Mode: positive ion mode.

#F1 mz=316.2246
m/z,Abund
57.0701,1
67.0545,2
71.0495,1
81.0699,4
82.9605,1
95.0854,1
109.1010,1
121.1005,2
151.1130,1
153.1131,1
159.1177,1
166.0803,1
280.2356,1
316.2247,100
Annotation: Small ions: 153.1131 C7H13N4+, 121.1005 C9H13+, 109.1010 C8H13+, 95.0854 C7H11+, 81.0699 C6H9+, 71.0495 C4H7O+, 67.0545 C5H7+, 57.0701 C4H9+. No confident formula. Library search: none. RT 6.0 min.

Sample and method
Source: Mus musculus
MS platform: Q Exactive
Material: serum
Method: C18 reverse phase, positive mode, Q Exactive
Treatment: control (no sleep deprivation)
Strain: C57BL/6N
Health: healthy
Extract: methanol-water (4:1)
Title: ONR Primary - plasma
Keywords: sleep, GNPS, plasma, metabolomics
Accession: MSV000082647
